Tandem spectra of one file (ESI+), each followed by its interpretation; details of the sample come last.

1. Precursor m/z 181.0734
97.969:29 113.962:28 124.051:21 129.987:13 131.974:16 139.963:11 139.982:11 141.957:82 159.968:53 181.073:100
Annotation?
Likely inorganic or metal-containing ion. Confidence 0.80. RT 95 s.

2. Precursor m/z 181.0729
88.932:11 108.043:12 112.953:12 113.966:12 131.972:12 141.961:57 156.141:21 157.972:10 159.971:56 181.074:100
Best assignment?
Likely inorganic or metal-containing ion. This scan alone may not settle the call. Confidence 0.78. RT 96 s.

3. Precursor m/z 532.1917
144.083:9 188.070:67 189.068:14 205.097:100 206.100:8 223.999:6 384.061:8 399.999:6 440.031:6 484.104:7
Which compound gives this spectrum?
Best ion formula, uncertain: C26H31FN3O6S+. Confidence 0.67. RT 76 s.
Assigned peaks: m/z 188.070 C11H10NO2+ | m/z 189.068 C7H10FN2O3+ | m/z 205.097 C11H13N2O2+

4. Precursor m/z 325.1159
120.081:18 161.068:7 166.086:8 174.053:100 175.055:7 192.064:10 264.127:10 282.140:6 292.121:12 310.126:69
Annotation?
Best ion formula, uncertain: C16H18N2NaO4+. Confidence 0.55. RT 99 s.
Assigned peaks: m/z 120.081 C8H10N+ | m/z 161.068 C7H10N2NaO+ | m/z 166.086 C9H12NO2+ | m/z 174.053 C8H9NNaO2+ | m/z 192.064 C8H11NNaO3+

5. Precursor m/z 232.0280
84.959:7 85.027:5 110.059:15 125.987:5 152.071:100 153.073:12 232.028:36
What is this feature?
[M+H]+ of C8H9NO5S; best candidate, uncertain: Paracetamol sulfate, CC(=O)Nc1ccc(OS(=O)(=O)O)cc1. This scan alone may not settle the call. Confidence 0.52. RT 91 s.
Assigned peaks: m/z 110.059 C6H8NO+ | m/z 152.071 C8H10NO2+ loss of SO3 | m/z 232.028 precursor
Ranked candidates for C8H9NO5S [M+H]+: Paracetamol sulfate, CC(=O)Nc1ccc(OS(=O)(=O)O)cc1, p=0.52 | (3-methoxycarbonylphenyl)sulfamic acid, COC(=O)c1cccc(NS(=O)(=O)O)c1, p=0.04 | not listed, p=0.44

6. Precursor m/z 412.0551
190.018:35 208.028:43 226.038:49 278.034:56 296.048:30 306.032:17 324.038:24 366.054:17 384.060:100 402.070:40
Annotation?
Precursor loses CO to 384.060. Formula: undetermined. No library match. RT 86 s.

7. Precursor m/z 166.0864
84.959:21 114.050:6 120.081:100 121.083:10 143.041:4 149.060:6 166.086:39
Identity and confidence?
Likely Phenylalanine, NC(Cc1ccccc1)C(=O)O (C9H11NO2, [M+H]+). This scan alone may not settle the call. Confidence 0.85. RT 101 s.
Assigned peaks: m/z 120.081 C8H10N+ phenylalanine immonium | m/z 149.060 C9H9O2+ loss of NH3 | m/z 166.086 precursor
Ranked candidates for C9H11NO2 [M+H]+: Phenylalanine, NC(Cc1ccccc1)C(=O)O, p=0.85 | not listed, p=0.15

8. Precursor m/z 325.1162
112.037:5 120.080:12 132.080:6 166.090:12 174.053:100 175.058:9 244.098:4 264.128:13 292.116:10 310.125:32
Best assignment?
Best ion formula, uncertain: C16H18N2NaO4+. Confidence 0.55. RT 100 s.
Assigned peaks: m/z 112.037 C3H7NNaO2+ | m/z 174.053 C8H9NNaO2+

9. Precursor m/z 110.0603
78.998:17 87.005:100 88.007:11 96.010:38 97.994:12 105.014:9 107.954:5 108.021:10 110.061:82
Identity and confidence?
Best ion formula, uncertain: C6H8NO+. Much of the strong signal is not assigned to this ion. RT 100 s.

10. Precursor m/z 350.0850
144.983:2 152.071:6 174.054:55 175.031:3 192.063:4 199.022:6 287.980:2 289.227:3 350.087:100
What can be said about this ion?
[M+Na]+ of C14H17NO8; a weak lead is Acetaminophen glucuronide, CC(=O)Nc1ccc(OC2OC(C(=O)O)C(O)C(O)C2O)cc1 or something close to it. Likely class: Organooxygen compounds. Confidence 0.70. RT 81 s.
Assigned peaks: m/z 152.071 C8H10NO2+ | m/z 174.054 C8H9NNaO2+ | m/z 192.063 C8H11NNaO3+ | m/z 199.022 C6H8NaO6+ | m/z 350.087 precursor
Ranked candidates for C14H17NO8 [M+Na]+: Acetaminophen glucuronide, CC(=O)Nc1ccc(OC2OC(C(=O)O)C(O)C(O)C2O)cc1, p=0.70 | CC(=O)Nc1ccccc1OC1OC(C(=O)O)C(O)C(O)C1O, p=0.03 | CC(=O)Nc1cccc(OC2OC(C(=O)O)C(O)C(O)C2O)c1 (in silico), p=0.03 | not listed, p=0.24

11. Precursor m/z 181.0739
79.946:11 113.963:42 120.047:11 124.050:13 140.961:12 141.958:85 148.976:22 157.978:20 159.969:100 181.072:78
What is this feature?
Likely inorganic or metal-containing ion. Confidence 0.80. RT 94 s.

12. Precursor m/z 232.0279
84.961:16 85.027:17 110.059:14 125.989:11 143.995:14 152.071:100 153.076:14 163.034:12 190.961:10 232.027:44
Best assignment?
[M+H]+ of C8H9NO5S; best candidate, uncertain: Paracetamol sulfate, CC(=O)Nc1ccc(OS(=O)(=O)O)cc1. Confidence 0.56. RT 78 s.
Assigned peaks: m/z 85.027 C4H5O2+ | m/z 143.995 CH6NO5S+ loss of C7H4 | m/z 152.071 C8H10NO2+ loss of SO3 | m/z 232.027 precursor
Ranked candidates for C8H9NO5S [M+H]+: Paracetamol sulfate, CC(=O)Nc1ccc(OS(=O)(=O)O)cc1, p=0.56 | not listed, p=0.44

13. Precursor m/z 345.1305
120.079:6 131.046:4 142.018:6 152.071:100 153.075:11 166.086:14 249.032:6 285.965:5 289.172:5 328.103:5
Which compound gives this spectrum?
[M+NH4]+ of C14H17NO8; a weak lead is Acetaminophen glucuronide, CC(=O)Nc1ccc(OC2OC(C(=O)O)C(O)C(O)C2O)cc1 or something close to it. This scan alone may not settle the call. Confidence 0.50. RT 63 s.
Assigned peaks: m/z 131.046 C4H7N2O3+ | m/z 152.071 C8H10NO2+ | m/z 166.086 C9H12NO2+ | m/z 328.103 C14H18NO8+ loss of NH3
Ranked candidates for C14H17NO8 [M+NH4]+: Acetaminophen glucuronide, CC(=O)Nc1ccc(OC2OC(C(=O)O)C(O)C(O)C2O)cc1, p=0.50 | CC(=O)N(OC1OC(C(=O)O)C(O)C(O)C1O)c1ccccc1, p=0.03 | CC(=O)Nc1ccccc1OC1OC(C(=O)O)C(O)C(O)C1O, p=0.03 | not listed, p=0.44

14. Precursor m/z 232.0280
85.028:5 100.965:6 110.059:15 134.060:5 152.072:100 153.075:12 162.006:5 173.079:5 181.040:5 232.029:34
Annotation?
[M+H]+ of C8H9NO5S; best candidate, uncertain: Paracetamol sulfate, CC(=O)Nc1ccc(OS(=O)(=O)O)cc1. Confidence 0.56. RT 89 s.
Assigned peaks: m/z 85.028 C4H5O2+ | m/z 134.060 C8H8NO+ loss of H2O4S | m/z 152.072 C8H10NO2+ loss of SO3 | m/z 232.029 precursor
Ranked candidates for C8H9NO5S [M+H]+: Paracetamol sulfate, CC(=O)Nc1ccc(OS(=O)(=O)O)cc1, p=0.56 | not listed, p=0.44

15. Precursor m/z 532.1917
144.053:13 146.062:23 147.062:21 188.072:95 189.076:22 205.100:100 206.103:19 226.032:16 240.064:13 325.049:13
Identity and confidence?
Best ion formula, uncertain: C26H31FN3O6S+. Confidence 0.80. RT 65 s.
Assigned peaks: m/z 146.062 C6H9FNO2+ | m/z 188.072 C8H11FNO3+ | m/z 240.064 C11H12O6+• | m/z 325.049 C13H13N2O6S+

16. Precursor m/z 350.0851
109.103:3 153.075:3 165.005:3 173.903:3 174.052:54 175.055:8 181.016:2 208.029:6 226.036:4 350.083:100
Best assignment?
[M+Na]+ of C14H17NO8; a weak lead is Acetaminophen glucuronide, CC(=O)Nc1ccc(OC2OC(C(=O)O)C(O)C(O)C2O)cc1 or something close to it. This scan alone may not settle the call. Confidence 0.69. RT 82 s.
Assigned peaks: m/z 153.075 C5H13O5+ | m/z 174.052 C8H9NNaO2+ | m/z 350.083 precursor
Ranked candidates for C14H17NO8 [M+Na]+: Acetaminophen glucuronide, CC(=O)Nc1ccc(OC2OC(C(=O)O)C(O)C(O)C2O)cc1, p=0.69 | CC(=O)Nc1ccccc1OC1OC(C(=O)O)C(O)C(O)C1O, p=0.03 | CC(=O)Nc1cccc(OC2OC(C(=O)O)C(O)C(O)C2O)c1 (in silico), p=0.03 | not listed, p=0.25

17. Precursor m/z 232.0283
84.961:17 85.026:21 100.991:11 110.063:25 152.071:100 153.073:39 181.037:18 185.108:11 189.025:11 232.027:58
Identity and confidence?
The ion is C8H10NO5S+. This scan alone may not settle the call. RT 77 s.

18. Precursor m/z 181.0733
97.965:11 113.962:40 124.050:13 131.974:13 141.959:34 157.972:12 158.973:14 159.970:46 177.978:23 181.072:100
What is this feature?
Likely inorganic or metal-containing ion. This scan alone may not settle the call. Confidence 0.77. RT 97 s.

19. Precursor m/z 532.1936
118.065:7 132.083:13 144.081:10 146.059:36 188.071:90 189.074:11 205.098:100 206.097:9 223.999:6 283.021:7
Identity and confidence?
C25H30N3O10+; most likely C25H26N2O10 as [M+NH4]+. No structure assigned. This scan alone may not settle the call. Confidence 0.74. RT 85 s.
Assigned peaks: m/z 118.065 C8H8N+ | m/z 144.081 C10H10N+ | m/z 146.059 C9H8NO+ | m/z 188.071 C11H10NO2+ | m/z 206.097 C15H12N+
Ranked candidates for C25H26N2O10 [M+NH4]+: O=C(Cc1ccc(OC2OC(C(=O)O)C(O)C(O)C2O)cc1)NC(Cc1c[nH]c2ccccc12)C(=O)O (in silico), p=0.10 | not listed, p=0.90

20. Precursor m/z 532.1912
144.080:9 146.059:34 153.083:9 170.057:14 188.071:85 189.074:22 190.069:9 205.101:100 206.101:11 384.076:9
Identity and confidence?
Best ion formula, uncertain: C26H31FN3O6S+. Confidence 0.54. RT 74 s.
Assigned peaks: m/z 144.080 C10H10N+ | m/z 153.083 C8H10FN2+ | m/z 206.101 C9H17FNOS+

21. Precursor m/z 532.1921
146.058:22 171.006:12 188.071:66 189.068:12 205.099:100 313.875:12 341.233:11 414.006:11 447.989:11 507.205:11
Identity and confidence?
Best ion formula, uncertain: C26H31FN3O6S+. Confidence 0.57. RT 64 s.
Assigned peaks: m/z 205.099 C8H14FN2O3+

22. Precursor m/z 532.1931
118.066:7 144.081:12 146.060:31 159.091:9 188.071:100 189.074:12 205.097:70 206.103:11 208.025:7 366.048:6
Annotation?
C25H30N3O10+; most likely C25H26N2O10 as [M+NH4]+. No structure assigned. Confidence 0.76. RT 82 s.
Assigned peaks: m/z 118.066 C8H8N+ | m/z 144.081 C10H10N+ | m/z 146.060 C9H8NO+ | m/z 159.091 C10H11N2+ | m/z 188.071 C11H10NO2+ | m/z 205.097 C11H13N2O2+ | m/z 208.025 C9H6NO5+
Ranked candidates for C25H26N2O10 [M+NH4]+: O=C(Cc1ccc(OC2OC(C(=O)O)C(O)C(O)C2O)cc1)NC(Cc1c[nH]c2ccccc12)C(=O)O (in silico), p=0.14 | O=C(Cc1ccccc1OC1OC(C(=O)O)C(O)C(O)C1O)NC(Cc1c[nH]c2ccccc12)C(=O)O (in silico), p=0.03 | not listed, p=0.83

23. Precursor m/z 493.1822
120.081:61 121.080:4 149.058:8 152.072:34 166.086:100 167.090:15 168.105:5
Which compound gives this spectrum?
By mass alone: 166.086 C9H12NO2+, 120.081 C8H10N+. Formula: undetermined. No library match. RT 72 s.

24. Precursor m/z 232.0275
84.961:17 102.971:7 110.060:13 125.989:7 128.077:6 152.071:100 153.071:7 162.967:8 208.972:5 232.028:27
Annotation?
[M+H]+ of C8H9NO5S; best candidate, uncertain: Paracetamol sulfate, CC(=O)Nc1ccc(OS(=O)(=O)O)cc1. Confidence 0.56. RT 79 s.
Assigned peaks: m/z 110.060 C6H8NO+ | m/z 152.071 C8H10NO2+ loss of SO3 | m/z 232.028 precursor
Ranked candidates for C8H9NO5S [M+H]+: Paracetamol sulfate, CC(=O)Nc1ccc(OS(=O)(=O)O)cc1, p=0.56 | not listed, p=0.44

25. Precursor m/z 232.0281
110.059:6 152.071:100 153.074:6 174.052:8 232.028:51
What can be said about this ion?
Likely Paracetamol sulfate, CC(=O)Nc1ccc(OS(=O)(=O)O)cc1 (C8H9NO5S, [M+H]+). Confidence 0.87. RT 92 s.
Assigned peaks: m/z 152.071 C8H10NO2+ from *Oc1ccc(NC(C)=O)cc1 | m/z 232.028 precursor
Ranked candidates for C8H9NO5S [M+H]+: Paracetamol sulfate, CC(=O)Nc1ccc(OS(=O)(=O)O)cc1, p=0.87 | not listed, p=0.13

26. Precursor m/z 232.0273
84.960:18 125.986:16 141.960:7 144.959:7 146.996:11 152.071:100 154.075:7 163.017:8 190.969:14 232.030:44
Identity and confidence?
[M+H]+ of C8H9NO5S; best candidate, uncertain: Paracetamol sulfate, CC(=O)Nc1ccc(OS(=O)(=O)O)cc1. Confidence 0.56. RT 76 s.
Assigned peaks: m/z 125.986 CH4NO4S+ | m/z 141.960 C4NO3S+ loss of C4H10O2 | m/z 144.959 C4HO4S+ loss of C4H9NO | m/z 152.071 C8H10NO2+ loss of SO3 | m/z 232.030 precursor
Ranked candidates for C8H9NO5S [M+H]+: Paracetamol sulfate, CC(=O)Nc1ccc(OS(=O)(=O)O)cc1, p=0.56 | not listed, p=0.44

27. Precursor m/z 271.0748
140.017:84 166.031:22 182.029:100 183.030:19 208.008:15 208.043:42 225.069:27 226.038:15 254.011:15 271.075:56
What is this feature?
The ion is C11H15N2O4S+. This scan alone may not settle the call. RT 94 s.

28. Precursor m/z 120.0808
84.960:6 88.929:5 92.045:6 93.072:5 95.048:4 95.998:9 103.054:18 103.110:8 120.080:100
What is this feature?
The ion is C8H10N+. RT 82 s.

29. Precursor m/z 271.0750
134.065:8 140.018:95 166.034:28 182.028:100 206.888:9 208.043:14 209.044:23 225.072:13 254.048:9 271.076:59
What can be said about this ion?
Best ion formula, uncertain: C11H15N2O4S+. RT 96 s.

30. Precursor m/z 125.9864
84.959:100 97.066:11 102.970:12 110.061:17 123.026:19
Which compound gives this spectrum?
Likely calcium adduct ion: CaC3H4NO2+. This scan alone may not settle the call. Confidence 0.88. RT 89 s.

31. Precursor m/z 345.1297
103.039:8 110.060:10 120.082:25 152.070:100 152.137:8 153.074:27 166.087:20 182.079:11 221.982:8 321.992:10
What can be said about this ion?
[M+NH4]+ of C14H17NO8; a weak lead is Acetaminophen glucuronide, CC(=O)Nc1ccc(OC2OC(C(=O)O)C(O)C(O)C2O)cc1 or something close to it. Confidence 0.56. RT 62 s.
Assigned peaks: m/z 103.039 C4H7O3+ | m/z 110.060 C6H8NO+ | m/z 120.082 C8H10N+ | m/z 152.070 C8H10NO2+ | m/z 166.087 C9H12NO2+
Ranked candidates for C14H17NO8 [M+NH4]+: Acetaminophen glucuronide, CC(=O)Nc1ccc(OC2OC(C(=O)O)C(O)C(O)C2O)cc1, p=0.56 | CC(=O)N(OC1OC(C(=O)O)C(O)C(O)C1O)c1ccccc1, p=0.04 | CC(=O)Nc1ccccc1OC1OC(C(=O)O)C(O)C(O)C1O, p=0.03 | not listed, p=0.37

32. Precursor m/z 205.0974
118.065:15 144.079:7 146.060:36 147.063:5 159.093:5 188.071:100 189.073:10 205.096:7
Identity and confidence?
The ion is C11H13N2O2+. This scan alone may not settle the call. Confidence 0.98. RT 68 s.
Assigned peaks: m/z 118.065 C8H8N+ loss of C3H5NO2 | m/z 146.060 C9H8NO+ loss of C2H5NO | m/z 159.093 C10H11N2+ loss of CH2O2 | m/z 188.071 C11H10NO2+ loss of NH3 | m/z 205.096 precursor

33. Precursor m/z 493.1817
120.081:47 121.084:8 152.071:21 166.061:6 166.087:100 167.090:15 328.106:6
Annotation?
By mass alone: 152.071 C8H10NO2+, 120.081 C8H10N+. Formula: undetermined. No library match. RT 70 s.

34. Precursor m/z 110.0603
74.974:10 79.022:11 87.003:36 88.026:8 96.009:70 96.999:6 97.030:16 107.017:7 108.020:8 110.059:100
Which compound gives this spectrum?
Best ion formula, uncertain: C6H8NO+. This scan alone may not settle the call. Much of the strong signal is not assigned to this ion. RT 98 s.

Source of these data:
Organism: Homo sapiens
Instrument: maXis 4G
Preparation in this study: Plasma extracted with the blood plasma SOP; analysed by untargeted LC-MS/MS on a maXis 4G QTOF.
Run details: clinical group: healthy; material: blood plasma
Dataset: Nobel twin study blood plasma
Repository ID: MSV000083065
